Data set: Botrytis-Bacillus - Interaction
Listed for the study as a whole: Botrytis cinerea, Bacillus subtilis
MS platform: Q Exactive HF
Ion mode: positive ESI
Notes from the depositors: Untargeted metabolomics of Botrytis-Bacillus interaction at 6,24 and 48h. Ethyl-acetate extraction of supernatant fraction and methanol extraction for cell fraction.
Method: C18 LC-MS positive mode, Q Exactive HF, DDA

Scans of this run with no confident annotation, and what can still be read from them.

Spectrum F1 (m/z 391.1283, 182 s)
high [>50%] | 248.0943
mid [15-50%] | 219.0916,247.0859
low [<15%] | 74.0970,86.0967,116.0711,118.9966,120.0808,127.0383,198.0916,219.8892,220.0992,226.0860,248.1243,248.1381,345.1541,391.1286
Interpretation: Ranked ion formulas (unconfirmed): C14H23N4O7S+ (89% of fragment height).

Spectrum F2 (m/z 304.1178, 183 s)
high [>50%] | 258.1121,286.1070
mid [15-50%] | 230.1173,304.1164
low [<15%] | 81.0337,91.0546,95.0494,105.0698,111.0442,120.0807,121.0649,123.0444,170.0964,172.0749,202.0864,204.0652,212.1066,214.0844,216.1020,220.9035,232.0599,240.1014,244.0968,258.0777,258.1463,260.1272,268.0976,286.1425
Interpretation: Mass differences fit H2O to 286.1070, CH2O2 to 258.1121, C2H2O3 to 230.1173. Ion C16H18NO5+, likely [M+H]+ of C16H17NO5; structure open.

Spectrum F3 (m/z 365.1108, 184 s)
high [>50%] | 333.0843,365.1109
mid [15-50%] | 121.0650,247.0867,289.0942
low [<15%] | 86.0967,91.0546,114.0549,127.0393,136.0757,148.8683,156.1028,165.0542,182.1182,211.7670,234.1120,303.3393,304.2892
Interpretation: Mass differences fit CH4O to 333.0843. Ion formula probably C18H18N2NaO5+. Another ion of the same compound would help confirm this.

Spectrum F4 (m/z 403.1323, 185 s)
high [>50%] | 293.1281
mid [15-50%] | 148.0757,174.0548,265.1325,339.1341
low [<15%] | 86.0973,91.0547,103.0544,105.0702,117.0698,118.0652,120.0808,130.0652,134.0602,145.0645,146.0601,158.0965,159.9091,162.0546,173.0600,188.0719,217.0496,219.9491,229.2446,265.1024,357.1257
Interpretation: Small ions: 148.0757 C9H10NO+, 120.0808 C8H10N+, 91.0547 C7H7+.

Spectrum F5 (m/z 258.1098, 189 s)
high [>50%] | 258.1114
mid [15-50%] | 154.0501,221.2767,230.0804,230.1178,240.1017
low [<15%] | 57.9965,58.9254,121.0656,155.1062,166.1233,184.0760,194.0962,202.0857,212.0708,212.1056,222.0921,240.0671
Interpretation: Mass differences fit C2H4 to 230.0804, CH2O2 to 212.1056. Small ions: 166.1233 C10H16NO+, 154.0501 C7H8NO3+.

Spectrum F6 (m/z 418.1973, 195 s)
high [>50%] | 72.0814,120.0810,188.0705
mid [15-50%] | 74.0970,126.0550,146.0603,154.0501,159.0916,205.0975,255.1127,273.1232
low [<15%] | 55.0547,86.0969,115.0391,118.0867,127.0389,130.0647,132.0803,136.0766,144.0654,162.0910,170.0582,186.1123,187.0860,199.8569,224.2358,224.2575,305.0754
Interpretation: Ion formula probably C21H28N3O6+.

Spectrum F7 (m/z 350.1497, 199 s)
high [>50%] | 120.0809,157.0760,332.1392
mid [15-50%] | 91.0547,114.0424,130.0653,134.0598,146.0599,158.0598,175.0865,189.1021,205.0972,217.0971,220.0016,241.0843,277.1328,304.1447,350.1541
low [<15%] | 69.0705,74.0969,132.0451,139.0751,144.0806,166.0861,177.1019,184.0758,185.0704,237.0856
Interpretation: Mass differences fit H2O to 332.1392, CH2O2 to 304.1447. Ion C20H20N3O3+, likely [M+H]+ of C20H19N3O3; structure open.
Structure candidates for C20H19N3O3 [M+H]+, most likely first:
  O=C1NC(Cc2ccccc2)C(=O)N2C1CC1(O)c3ccccc3NC21: 0.50
  O=C1NC(Cc2cn(O)c3ccccc23)C(=O)NC1Cc1ccccc1: 0.06
  something else: 0.44

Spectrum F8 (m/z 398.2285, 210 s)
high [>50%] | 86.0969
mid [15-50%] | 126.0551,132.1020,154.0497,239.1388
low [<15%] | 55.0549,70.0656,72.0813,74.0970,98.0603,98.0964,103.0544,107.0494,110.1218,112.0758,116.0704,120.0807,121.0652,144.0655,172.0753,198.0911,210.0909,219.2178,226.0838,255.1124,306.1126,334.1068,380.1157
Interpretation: Ion formula probably C19H32N3O6+. Class: Carboxylic acids and derivatives.

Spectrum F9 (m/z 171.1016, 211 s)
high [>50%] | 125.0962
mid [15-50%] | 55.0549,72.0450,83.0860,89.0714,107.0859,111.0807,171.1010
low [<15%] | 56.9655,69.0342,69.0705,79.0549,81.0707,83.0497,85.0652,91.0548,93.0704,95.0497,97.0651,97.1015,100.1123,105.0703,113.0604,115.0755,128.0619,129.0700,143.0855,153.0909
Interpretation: Mass differences fit H2O to 153.0909, CH2O2 to 125.0962, C2H4O2 to 111.0807, CH2O2 + H2O to 107.0859. Ion C9H15O3+, likely [M+H]+ of C9H14O3; structure open.

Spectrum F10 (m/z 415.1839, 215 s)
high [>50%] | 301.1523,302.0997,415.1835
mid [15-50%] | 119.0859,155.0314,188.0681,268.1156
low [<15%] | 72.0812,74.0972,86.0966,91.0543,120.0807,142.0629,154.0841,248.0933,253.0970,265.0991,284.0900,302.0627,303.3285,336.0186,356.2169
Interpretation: Ion C20H28N2NaO6+, likely [M+Na]+ of C20H28N2O6; structure open. Class: Carboxylic acids and derivatives.
Structure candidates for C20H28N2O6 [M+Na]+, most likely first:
  CC(C)CC(NC(=O)C(Cc1ccccc1)NC(=O)CCCC(=O)O)C(=O)O (in silico): 0.09
  CC(C)CC(NC(=O)CCCC(=O)O)C(=O)NC(Cc1ccccc1)C(=O)O (in silico): 0.05
  something else: 0.86

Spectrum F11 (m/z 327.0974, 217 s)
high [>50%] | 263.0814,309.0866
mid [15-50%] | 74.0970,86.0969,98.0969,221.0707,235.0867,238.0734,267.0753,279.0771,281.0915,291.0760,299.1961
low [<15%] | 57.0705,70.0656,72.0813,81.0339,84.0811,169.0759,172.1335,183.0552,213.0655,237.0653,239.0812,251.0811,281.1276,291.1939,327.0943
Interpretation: Mass differences fit H2O to 309.0866, 2 H2O to 291.0760, CH2O2 + H2O to 263.0814. Composition C17H15N2O5+; not identified further. May be an in-source fragment.

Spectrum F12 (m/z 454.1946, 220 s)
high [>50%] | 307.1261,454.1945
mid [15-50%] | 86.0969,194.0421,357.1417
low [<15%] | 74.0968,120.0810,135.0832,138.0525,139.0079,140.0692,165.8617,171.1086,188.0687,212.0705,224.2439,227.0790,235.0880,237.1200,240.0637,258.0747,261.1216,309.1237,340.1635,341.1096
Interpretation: Ion C22H29N3NaO6+, likely [M+Na]+ of C22H29N3O6; structure open.

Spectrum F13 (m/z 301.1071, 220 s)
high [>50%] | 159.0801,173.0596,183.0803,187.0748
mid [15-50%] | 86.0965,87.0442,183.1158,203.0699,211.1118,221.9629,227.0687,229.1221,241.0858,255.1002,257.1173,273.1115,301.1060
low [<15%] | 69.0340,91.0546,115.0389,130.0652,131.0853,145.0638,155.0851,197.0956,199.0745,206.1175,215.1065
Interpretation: Mass differences fit CO2 to 257.1173, C2H4O2 to 241.0858. Small ions: 87.0442 C4H7O2+, 86.0965 C5H12N+, 69.0340 C4H5O+.

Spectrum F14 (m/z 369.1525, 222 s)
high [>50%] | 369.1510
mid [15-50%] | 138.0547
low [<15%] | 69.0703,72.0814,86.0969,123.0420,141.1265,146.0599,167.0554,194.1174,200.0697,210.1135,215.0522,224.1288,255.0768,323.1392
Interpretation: Small ions: 86.0969 C5H12N+, 72.0814 C4H10N+, 69.0703 C5H9+.

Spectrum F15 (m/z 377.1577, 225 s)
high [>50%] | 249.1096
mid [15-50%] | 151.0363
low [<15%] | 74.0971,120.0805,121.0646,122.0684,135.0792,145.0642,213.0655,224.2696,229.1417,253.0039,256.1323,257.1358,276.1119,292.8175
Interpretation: Ion formula probably C18H26NaO7+. This scan alone may not settle the call.

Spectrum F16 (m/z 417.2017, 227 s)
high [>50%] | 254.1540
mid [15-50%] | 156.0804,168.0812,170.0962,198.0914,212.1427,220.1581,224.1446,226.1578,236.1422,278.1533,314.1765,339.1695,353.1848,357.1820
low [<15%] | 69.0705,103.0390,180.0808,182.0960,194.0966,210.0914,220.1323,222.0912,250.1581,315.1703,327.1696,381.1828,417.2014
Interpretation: Mass differences fit C2H4O2 to 357.1820. Ion formula probably C22H29N2O6+.

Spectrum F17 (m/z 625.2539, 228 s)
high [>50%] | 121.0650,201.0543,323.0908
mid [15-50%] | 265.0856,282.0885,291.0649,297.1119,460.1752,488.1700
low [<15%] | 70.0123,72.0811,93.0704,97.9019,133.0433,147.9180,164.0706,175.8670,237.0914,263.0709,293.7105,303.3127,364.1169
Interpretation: [M+H]+ of C36H36N2O8; a weak lead is Cannabisin D, COc1cc(C2c3cc(O)c(OC)cc3C=C(C(=O)NCCc3ccc(O)cc3)C2C(=O)NCCc2ccc(O)cc2)ccc1O or something close to it.
Structure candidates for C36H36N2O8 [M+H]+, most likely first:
  Cannabisin D, COc1cc(C2c3cc(O)c(OC)cc3C=C(C(=O)NCCc3ccc(O)cc3)C2C(=O)NCCc2ccc(O)cc2)ccc1O: 0.32
  COc1cc(C2c3cc(O)c(OC)cc3C(=CC(=O)NCCc3ccc(O)cc3)C2C(=O)NCCc2ccc(O)cc2)ccc1O: 0.08
  Grossamide or its isomer, COc1cc(C2Oc3c(OC)cc(C=CC(=O)NCCc4ccc(O)cc4)cc3C2C(=O)NCCc2ccc(O)cc2)ccc1O: 0.06
  Heliotropamide, COc1cc(C=C2C(=O)N(CCc3ccc(O)cc3)C(c3ccc(O)c(OC)c3)C2C(=O)NCCc2ccc(O)cc2)ccc1O: 0.03
  COc1cc(C=C(C(=O)NCCc2ccc(O)cc2)C(=Cc2ccc(O)c(OC)c2)C(=O)NCCc2ccc(O)cc2)ccc1O: 0.03
  something else: 0.48

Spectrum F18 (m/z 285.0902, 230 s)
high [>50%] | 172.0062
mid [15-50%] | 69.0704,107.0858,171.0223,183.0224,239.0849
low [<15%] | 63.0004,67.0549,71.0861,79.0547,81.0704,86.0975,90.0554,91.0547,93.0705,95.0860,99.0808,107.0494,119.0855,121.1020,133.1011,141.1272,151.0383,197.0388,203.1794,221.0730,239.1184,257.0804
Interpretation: Mass differences fit CH2O2 to 239.0849. Ion C12H17N2O4S+, likely [M+H]+ of C12H16N2O4S; structure open.

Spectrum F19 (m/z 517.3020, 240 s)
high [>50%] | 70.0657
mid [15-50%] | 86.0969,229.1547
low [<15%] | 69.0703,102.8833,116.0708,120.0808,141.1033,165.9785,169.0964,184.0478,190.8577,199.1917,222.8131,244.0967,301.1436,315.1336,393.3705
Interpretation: Small ions: 86.0969 C5H12N+, 70.0657 C4H8N+. Ranked ion formulas (unconfirmed): C27H41N4O6+ (74% of fragment height).
